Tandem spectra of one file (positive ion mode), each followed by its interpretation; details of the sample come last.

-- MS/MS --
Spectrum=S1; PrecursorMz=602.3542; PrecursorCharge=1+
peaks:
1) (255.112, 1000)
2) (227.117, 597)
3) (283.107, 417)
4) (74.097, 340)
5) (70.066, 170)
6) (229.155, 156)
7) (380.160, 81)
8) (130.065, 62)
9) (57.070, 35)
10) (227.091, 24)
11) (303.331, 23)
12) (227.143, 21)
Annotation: Fragments with one fitting formula: 130.065 C9H8N+, 74.097 C4H12N+. No confident formula. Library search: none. Retention time: 203 s.

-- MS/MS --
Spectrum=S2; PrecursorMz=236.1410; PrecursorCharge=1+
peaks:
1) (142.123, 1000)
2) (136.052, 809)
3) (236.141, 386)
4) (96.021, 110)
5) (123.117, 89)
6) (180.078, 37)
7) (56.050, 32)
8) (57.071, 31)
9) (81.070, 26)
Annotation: Fragments with one fitting formula: 142.123 C8H16NO+, 123.117 C9H15+. No confident formula. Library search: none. Retention time: 174 s.

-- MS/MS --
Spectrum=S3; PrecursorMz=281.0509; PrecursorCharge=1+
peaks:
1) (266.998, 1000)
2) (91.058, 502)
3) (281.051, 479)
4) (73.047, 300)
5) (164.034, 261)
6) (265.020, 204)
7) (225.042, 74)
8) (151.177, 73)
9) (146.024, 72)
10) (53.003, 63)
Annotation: Likely siloxane background ion. Confidence 0.95. Retention time: 196 s.

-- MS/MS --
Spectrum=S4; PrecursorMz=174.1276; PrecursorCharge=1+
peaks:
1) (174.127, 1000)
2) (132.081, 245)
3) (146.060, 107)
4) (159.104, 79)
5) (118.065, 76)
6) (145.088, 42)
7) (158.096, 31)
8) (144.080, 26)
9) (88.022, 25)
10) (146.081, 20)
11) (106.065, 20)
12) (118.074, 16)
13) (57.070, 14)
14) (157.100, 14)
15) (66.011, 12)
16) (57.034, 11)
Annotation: Likely 2,2,4-Trimethyl-1,2-dihydroquinoline, CC1=CC(C)(C)Nc2ccccc21 or a close isomer (C12H15N, [M+H]+). Confidence 0.75. Retention time: 173 s.
Possible structures for C12H15N [M+H]+ (probability): 2,2,4-Trimethyl-1,2-dihydroquinoline, CC1=CC(C)(C)Nc2ccccc21: 0.38 | none of these: 0.62
Peak assignments: 57.070: C4H9+ | 106.065: C7H8N+ (loss of C5H8) | 118.065: C8H8N+ (loss of C4H8) | 132.081: C9H10N+ (loss of C3H6) | 144.080: C10H10N+ (loss of C2H6) | 145.088: C10H11N+• | 158.096: C11H12N+ (loss of CH4) | 159.104: C11H13N+• | 174.127: precursor

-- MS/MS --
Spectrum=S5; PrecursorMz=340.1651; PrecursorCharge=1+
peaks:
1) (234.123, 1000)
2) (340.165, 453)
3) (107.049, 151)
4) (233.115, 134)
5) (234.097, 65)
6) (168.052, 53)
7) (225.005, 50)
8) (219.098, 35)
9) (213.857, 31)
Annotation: C19H22N3O3+; most likely C19H21N3O3 as [M+H]+. No structure assigned. Confidence 0.80. Retention time: 170 s.
Peak assignments: 107.049: C7H7O+ | 233.115: C12H15N3O2+• | 234.123: C12H16N3O2+ | 340.165: precursor

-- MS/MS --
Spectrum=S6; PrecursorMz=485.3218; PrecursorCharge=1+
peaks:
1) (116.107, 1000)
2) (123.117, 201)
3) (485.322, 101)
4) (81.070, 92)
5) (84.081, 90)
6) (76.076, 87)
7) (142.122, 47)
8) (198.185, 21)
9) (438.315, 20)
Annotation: Ion formula probably C25H45N2O7+. Confidence 0.76. Retention time: 208 s.
Peak assignments: 76.076: C3H10NO+ | 81.070: C6H9+ | 84.081: C5H10N+ | 116.107: C6H14NO+ | 123.117: C9H15+ | 142.122: C8H16NO+ | 485.322: precursor

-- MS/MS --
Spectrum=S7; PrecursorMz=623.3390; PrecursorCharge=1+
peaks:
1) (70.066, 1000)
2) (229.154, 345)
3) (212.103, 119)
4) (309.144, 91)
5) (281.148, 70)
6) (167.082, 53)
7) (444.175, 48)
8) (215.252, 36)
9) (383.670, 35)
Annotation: C29H47N6O9+; most likely C29H46N6O9 as [M+H]+. No structure assigned. Confidence 0.74. Retention time: 186 s.
Peak assignments: 70.066: C4H8N+ | 167.082: C8H11N2O2+ | 212.103: C9H14N3O3+ | 229.154: C11H21N2O3+ | 309.144: C15H21N2O5+

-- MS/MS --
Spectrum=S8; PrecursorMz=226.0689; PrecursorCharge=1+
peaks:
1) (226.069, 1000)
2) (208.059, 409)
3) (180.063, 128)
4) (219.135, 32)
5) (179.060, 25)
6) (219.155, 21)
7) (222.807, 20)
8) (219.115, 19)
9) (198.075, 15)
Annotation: Composition C13H9N2O2+; not identified further. What was isolated is the M+1 isotope of that ion. Retention time: 190 s.

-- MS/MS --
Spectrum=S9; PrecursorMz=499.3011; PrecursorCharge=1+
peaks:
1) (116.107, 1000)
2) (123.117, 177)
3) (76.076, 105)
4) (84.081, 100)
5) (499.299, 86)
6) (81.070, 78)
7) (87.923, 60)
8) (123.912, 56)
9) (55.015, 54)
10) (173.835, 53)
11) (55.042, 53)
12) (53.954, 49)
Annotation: Ranked ion formulas (unconfirmed): C25H43N2O8+ (69% of fragment height). Under C25H43N2O8+: fragment formulas: 123.117 C9H15+, 116.107 C6H14NO+, 84.081 C5H10N+, 81.070 C6H9+, 76.076 C3H10NO+. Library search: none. Retention time: 171 s.

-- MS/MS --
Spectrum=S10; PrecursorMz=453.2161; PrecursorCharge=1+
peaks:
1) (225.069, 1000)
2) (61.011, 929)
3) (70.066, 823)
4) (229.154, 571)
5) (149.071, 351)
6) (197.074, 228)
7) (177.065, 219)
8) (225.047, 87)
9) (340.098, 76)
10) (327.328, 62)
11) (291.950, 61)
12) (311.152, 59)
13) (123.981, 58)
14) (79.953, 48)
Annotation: Fragments with one fitting formula: 149.071 C8H9N2O+, 70.066 C4H8N+. No confident formula. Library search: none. Retention time: 184 s.

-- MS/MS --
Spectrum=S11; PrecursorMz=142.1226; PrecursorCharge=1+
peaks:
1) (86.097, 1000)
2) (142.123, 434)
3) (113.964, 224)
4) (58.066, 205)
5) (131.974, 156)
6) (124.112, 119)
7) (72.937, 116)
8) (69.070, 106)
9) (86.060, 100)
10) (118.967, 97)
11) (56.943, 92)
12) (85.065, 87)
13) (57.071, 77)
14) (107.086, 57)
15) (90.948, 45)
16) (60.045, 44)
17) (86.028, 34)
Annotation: C8H16NO+; most likely C8H15NO as [M+H]+. No structure assigned. Confidence 0.80. Retention time: 174 s.
Peak assignments: 57.071: C4H9+ (loss of C4H7NO) | 58.066: C3H8N+ (loss of C5H8O) | 60.045: C2H6NO+ (loss of C6H10) | 69.070: C5H9+ (loss of C3H7NO) | 85.065: C5H9O+ (loss of C3H7N) | 86.060: C4H8NO+ (loss of C4H8) | 86.097: C5H12N+ (loss of C3H4O) | 107.086: C8H11+ (loss of H2O + NH3) | 124.112: C8H14N+ (loss of H2O) | 142.123: precursor

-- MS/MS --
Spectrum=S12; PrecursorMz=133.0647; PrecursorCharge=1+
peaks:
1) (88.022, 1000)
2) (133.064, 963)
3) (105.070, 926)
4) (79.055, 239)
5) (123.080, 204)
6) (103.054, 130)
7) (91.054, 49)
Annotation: Composition C9H9O+; not identified further. Confidence 1.00. Retention time: 205 s.
Peak assignments: 79.055: C6H7+ (loss of C3H2O) | 91.054: C7H7+ (loss of C2H2O) | 103.054: C8H7+ (loss of CH2O) | 105.070: C8H9+ (loss of CO) | 133.064: precursor

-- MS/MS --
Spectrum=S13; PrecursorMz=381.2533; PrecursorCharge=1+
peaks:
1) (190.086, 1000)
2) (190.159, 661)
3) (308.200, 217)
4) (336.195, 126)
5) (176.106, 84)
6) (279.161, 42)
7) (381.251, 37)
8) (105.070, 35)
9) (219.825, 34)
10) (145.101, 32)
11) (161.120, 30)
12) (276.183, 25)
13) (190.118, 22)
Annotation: Tentatively CCC(Cc1ccc(C)cc1)(C(=O)c1ccc(N2CCOCC2)cc1)N(C)C (C24H32N2O2, [M+H]+). Likely class: Oxazinanes. Confidence 0.59. Retention time: 178 s.
Possible structures for C24H32N2O2 [M+H]+ (probability): CCC(Cc1ccc(C)cc1)(C(=O)c1ccc(N2CCOCC2)cc1)N(C)C: 0.59 | CCC(Cc1ccccc1C)(C(=O)c1ccc(N2CCOCC2)cc1)N(C)C: 0.04 | none of these: 0.37
Peak assignments: 176.106: C11H14NO+ | 190.086: C11H12NO2+ | 190.159: C13H20N+ | 308.200: C21H26NO+ (loss of C3H7NO) | 381.251: precursor

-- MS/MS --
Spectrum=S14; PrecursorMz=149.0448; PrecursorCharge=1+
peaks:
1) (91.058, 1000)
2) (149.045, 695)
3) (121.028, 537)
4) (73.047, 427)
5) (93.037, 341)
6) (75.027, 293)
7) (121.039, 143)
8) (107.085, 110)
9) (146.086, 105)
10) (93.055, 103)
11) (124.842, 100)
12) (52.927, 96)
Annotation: Fragments with one fitting formula: 93.055 C3H9O3+. No confident formula. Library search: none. Retention time: 208 s.

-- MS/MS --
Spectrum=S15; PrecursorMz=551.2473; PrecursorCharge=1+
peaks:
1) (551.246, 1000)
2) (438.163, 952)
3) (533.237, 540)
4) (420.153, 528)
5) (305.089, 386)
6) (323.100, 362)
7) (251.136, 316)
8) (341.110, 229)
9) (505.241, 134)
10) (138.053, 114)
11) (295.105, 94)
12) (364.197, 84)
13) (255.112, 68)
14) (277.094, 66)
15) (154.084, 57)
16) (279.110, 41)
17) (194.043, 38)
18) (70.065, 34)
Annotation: C27H36N4NaO7+; most likely C27H36N4O7 as [M+Na]+. No structure assigned. Confidence 0.86. Retention time: 203 s.
Peak assignments: 138.053: C5H9NNaO2+ | 154.084: C6H13NNaO2+ | 194.043: C7H9NNaO4+ | 251.136: C11H20N2NaO3+ | 295.105: C12H15N4O5+ | 305.089: C13H13N4O5+ | 341.110: C13H17N4O7+ | 420.153: C21H23N3NaO5+ | 438.163: C21H25N3NaO6+ | 505.241: C26H34N4NaO5+ (loss of CH2O2) | 533.237: C27H34N4NaO6+ (loss of H2O) | 551.246: precursor

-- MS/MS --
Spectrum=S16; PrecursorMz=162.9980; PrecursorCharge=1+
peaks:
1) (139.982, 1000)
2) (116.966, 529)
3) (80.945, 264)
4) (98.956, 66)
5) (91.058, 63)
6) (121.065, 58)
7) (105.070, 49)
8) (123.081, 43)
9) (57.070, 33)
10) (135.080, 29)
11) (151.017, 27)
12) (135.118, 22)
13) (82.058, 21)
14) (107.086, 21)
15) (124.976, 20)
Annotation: Likely inorganic or metal-containing ion. Confidence 0.80. Retention time: 174 s.

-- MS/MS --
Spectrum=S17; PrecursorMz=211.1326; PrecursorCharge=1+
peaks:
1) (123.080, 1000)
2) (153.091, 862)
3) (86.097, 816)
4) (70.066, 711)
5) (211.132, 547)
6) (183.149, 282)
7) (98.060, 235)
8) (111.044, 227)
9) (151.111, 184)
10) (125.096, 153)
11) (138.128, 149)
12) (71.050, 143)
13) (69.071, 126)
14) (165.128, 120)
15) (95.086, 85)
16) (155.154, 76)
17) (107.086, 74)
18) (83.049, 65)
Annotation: Precursor loses CH2O2 to 165.128, C2H4O2 to 151.111. Fragments with one fitting formula: 165.128 C11H17O+, 138.128 C9H16N+, 125.096 C8H13O+, 123.080 C8H11O+, 111.044 C6H7O2+, 107.086 C8H11+, 95.086 C7H11+, 86.097 C5H12N+, 83.049 C5H7O+. No confident formula. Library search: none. Retention time: 185 s.

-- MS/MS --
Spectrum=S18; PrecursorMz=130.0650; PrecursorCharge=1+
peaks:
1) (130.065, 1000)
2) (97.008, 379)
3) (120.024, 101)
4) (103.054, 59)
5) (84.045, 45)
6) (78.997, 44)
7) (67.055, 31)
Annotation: Composition C9H8N+; not identified further. Retention time: 184 s.

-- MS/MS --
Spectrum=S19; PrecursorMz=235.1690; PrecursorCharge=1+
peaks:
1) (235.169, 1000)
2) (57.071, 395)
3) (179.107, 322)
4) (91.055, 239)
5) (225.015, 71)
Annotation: C15H23O2+; most likely C15H22O2 as [M+H]+. No structure assigned. Confidence 0.88. Retention time: 182 s.
Possible structures for C15H22O2 [M+H]+ (probability): 3,5-Ditert-butyl-4-hydroxybenzaldehyde, CC(C)(C)c1cc(C=O)cc(C(C)(C)C)c1O: 0.34 | none of these: 0.66
Peak assignments: 57.071: C4H9+ | 91.055: C7H7+ | 179.107: C11H15O2+ (loss of C4H8) | 235.169: precursor

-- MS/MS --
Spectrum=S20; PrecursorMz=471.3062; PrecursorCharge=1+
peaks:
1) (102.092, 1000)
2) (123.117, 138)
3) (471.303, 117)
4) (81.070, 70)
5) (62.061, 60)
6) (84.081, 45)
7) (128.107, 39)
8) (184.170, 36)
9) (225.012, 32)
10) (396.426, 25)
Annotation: Ion formula probably C24H43N2O7+. Confidence 0.80. Retention time: 192 s.
Peak assignments: 62.061: C2H8NO+ | 81.070: C6H9+ | 84.081: C5H10N+ | 102.092: C5H12NO+ | 123.117: C9H15+ | 471.303: precursor

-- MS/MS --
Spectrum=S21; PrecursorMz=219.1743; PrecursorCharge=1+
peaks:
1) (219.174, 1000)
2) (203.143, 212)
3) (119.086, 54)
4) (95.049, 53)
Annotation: C15H23O+; most likely C15H22O as [M+H]+. No structure assigned. Confidence 0.76. Retention time: 174 s.
Peak assignments: 95.049: C6H7O+ | 119.086: C9H11+ | 203.143: C14H19O+ (loss of CH4) | 219.174: precursor

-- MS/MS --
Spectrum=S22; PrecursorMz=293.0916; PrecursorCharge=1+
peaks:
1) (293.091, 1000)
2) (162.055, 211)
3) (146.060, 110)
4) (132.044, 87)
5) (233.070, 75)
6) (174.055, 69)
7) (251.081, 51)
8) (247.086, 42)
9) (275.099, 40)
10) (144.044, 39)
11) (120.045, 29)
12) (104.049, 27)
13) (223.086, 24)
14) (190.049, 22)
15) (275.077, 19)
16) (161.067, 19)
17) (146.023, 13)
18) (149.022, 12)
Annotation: C17H13N2O3+; most likely C17H12N2O3 as [M+H]+. No structure assigned. Confidence 0.86. Retention time: 181 s.
Possible structures for C17H12N2O3 [M+H]+ (probability): O=C1C2ON=C(c3ccccc3)C2C(=O)N1c1ccccc1: 0.08 | 3-(1,2-benzoxazol-3-yl)-1-phenylpyrrolidine-2,5-dione, O=C1CC(c2noc3ccccc23)C(=O)N1c1ccccc1: 0.07 | O=C1CC2(O)c3ccccc3N3C(=O)c4ccccc4N1C32: 0.04 | O=C1C2C3ON(c4ccccc43)C2C(=O)N1c1ccccc1: 0.03 | none of these: 0.78
Peak assignments: 104.049: C7H6N+ | 120.045: C7H6NO+ | 132.044: C8H6NO+ | 144.044: C9H6NO+ | 146.060: C9H8NO+ | 162.055: C9H8NO2+ | 174.055: C10H8NO2+ | 190.049: C10H8NO3+ | 247.086: C16H11N2O+ (loss of CH2O2) | 251.081: C15H11N2O2+ (loss of C2H2O) | 293.091: precursor

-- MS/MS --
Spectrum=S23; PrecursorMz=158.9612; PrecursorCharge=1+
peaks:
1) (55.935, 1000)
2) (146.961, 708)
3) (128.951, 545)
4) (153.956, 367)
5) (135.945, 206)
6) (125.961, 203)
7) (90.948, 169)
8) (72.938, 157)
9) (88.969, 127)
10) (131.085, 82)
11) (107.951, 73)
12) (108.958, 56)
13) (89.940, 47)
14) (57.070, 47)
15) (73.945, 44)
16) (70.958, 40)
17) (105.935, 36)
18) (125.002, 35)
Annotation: Likely inorganic or metal-containing ion. Confidence 0.80. Retention time: 187 s.

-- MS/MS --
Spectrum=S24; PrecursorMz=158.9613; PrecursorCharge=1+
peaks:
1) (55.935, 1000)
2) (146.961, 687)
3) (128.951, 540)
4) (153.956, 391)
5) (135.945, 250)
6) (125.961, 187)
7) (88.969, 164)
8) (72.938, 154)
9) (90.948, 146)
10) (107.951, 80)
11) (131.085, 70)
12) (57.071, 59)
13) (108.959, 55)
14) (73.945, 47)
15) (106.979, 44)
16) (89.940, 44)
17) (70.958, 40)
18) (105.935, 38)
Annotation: Likely inorganic or metal-containing ion. Confidence 0.80. Retention time: 207 s.

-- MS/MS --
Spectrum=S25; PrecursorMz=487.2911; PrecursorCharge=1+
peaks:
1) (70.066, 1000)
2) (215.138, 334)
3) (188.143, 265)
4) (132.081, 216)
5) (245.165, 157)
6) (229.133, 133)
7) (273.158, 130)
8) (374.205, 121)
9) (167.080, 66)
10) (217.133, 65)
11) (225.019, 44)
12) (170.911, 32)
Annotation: Fragments with one fitting formula: 132.081 C9H10N+, 70.066 C4H8N+. No confident formula. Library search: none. Retention time: 176 s.

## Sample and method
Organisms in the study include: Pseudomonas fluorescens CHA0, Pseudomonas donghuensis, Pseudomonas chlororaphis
MS platform: Q Exactive HF
Preparation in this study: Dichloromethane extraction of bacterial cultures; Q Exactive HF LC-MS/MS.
Extract: dichloromethane
Study: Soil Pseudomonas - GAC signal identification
